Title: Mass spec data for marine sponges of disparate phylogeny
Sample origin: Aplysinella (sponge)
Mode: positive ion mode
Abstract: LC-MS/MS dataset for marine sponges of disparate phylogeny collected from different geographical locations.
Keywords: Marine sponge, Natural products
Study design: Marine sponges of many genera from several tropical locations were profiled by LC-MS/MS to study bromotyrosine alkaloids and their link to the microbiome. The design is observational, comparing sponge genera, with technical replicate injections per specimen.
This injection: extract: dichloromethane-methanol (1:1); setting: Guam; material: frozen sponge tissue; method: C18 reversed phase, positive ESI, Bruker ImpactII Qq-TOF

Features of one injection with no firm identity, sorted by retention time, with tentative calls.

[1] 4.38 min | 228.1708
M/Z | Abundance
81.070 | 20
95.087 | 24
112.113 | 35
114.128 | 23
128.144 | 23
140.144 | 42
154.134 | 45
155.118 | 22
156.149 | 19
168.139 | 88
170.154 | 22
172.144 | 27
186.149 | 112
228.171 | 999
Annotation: Ion C11H22N3O2+, likely [M+H]+ of C11H21N3O2; structure open.
Annotated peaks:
  228.171: C11H22N3O2+ precursor
  186.149: C10H20NO2+ loss of CH2N2
  172.144: C8H18N3O+ loss of C3H4O
  170.154: C10H20NO+ loss of CH2N2O
  168.139: C10H18NO+ loss of CH4N2O
  156.149: C8H18N3+ loss of C3H4O2
  155.118: C8H15N2O+ loss of C3H7NO
  154.134: C8H16N3+ loss of C3H6O2
  140.144: C9H18N+ loss of C2H4N2O2
  128.144: C8H18N+ loss of C3H4N2O2
  114.128: C7H16N+ loss of C4H6N2O2
  112.113: C7H14N+ loss of C4H8N2O2
  95.087: C7H11+ loss of C4H11N3O2
  81.070: C6H9+ loss of C5H13N3O2

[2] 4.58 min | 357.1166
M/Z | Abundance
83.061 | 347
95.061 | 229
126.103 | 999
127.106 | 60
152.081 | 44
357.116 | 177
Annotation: Low-mass fragments fit 95.061 C5H7N2+, 83.061 C4H7N2+.

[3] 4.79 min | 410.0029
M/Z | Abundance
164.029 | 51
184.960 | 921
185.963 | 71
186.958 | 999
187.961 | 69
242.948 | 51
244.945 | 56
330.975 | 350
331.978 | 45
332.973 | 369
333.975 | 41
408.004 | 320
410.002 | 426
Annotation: Reads as inorganic or metal-containing ion.
